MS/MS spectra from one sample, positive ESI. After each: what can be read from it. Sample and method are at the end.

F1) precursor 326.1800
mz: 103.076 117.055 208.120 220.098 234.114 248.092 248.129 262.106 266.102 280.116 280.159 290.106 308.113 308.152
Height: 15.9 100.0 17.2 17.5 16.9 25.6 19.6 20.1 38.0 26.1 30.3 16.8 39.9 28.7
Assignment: Fragments with one fitting formula: 117.055 C5H9O3+, 103.076 C5H11O2+. RT 4.6 min.

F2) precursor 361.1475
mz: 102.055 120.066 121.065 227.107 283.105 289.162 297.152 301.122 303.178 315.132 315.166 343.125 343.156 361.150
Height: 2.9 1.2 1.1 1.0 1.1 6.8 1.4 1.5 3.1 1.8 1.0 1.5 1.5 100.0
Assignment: Fragments with one fitting formula: 121.065 C8H9O+, 120.066 C4H10NO3+, 102.055 C4H8NO2+. RT 6.6 min.

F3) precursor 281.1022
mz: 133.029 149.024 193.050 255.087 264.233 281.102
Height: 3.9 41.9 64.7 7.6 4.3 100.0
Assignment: Best ion formula, uncertain: C14H17O6+. RT 7.5 min.
Ranked candidates for C14H16O6 [M+H]+: 0.26 O=C1OCCOCCOCCOC(=O)c2cccc1c2; 0.03 O=C1OCCOCCOCCOC(=O)c2ccccc21 (in silico); 0.71 none of these
Peak assignments: 133.029 C8H5O2+; 149.024 C8H5O3+; 193.050 C10H9O4+ (loss of C4H8O2); 255.087 C12H15O6+ (loss of C2H2); 281.102 C14H17O6+ (precursor)

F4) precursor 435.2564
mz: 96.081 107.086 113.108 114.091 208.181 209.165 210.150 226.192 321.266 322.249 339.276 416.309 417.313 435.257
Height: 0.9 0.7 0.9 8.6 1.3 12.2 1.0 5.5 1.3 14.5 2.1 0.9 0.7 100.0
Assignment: Composition C19H40NaO9+; not identified further. Another ion of the same compound would help confirm this. RT 7.7 min.

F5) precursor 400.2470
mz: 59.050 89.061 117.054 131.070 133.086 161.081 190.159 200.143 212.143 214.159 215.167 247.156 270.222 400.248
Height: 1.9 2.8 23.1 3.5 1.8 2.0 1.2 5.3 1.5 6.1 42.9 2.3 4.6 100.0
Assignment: Best ion formula, uncertain: C24H34NO4+. RT 7.8 min.
Peak assignments: 59.050 C3H7O+; 117.054 C5H9O3+; 131.070 C6H11O3+; 161.081 C7H13O4+; 200.143 C14H18N+; 214.159 C15H20N+; 215.167 C15H21N+•; 270.222 C19H28N+; 400.248 C24H34NO4+ (precursor)

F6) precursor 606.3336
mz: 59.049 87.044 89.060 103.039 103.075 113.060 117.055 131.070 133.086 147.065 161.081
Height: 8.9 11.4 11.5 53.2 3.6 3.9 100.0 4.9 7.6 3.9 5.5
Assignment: Likely COC(=O)COCCOCCOCCOCCOCCOCCOCCOCCOCCOCCOCC(=O)O (C25H48O15, [M+NH4]+). RT 8.2 min.
Ranked candidates for C25H48O15 [M+NH4]+: 0.71 COC(=O)COCCOCCOCCOCCOCCOCCOCCOCCOCCOCCOCC(=O)O; 0.29 none of these
Peak assignments: 59.049 C3H7O+; 87.044 C4H7O2+; 89.060 C4H9O2+; 103.039 C4H7O3+; 117.055 C5H9O3+ from *CCOCC(=O)OC; 131.070 C6H11O3+; 133.086 C6H13O3+; 161.081 C7H13O4+ from *CCOCCOCC(=O)OC

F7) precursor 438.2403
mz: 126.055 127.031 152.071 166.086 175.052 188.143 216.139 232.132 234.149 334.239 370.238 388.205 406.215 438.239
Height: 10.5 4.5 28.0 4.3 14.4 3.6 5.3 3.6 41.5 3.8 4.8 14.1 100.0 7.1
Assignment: Losses from the precursor: CH4O to 406.215. Fragments with one fitting formula: 152.071 C8H10NO2+, 126.055 C6H8NO2+. RT 8.7 min.

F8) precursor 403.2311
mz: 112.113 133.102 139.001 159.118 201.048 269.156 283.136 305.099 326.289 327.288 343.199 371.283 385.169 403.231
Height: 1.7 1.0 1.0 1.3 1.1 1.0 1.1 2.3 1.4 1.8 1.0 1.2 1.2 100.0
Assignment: Best ion formula, uncertain: C24H35O3S+. This scan alone may not settle the call. RT 11.2 min.

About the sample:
Source given for the study: environmental samples
Mass spectrometer: Q Exactive
Study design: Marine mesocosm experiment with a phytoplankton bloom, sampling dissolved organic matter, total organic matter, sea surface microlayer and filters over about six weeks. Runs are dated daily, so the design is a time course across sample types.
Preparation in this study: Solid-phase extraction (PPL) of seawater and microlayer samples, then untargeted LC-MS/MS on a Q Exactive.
Material: total organic matter
Extract: solid-phase extraction (PPL)
Setting: seaspray mesocosm
Project: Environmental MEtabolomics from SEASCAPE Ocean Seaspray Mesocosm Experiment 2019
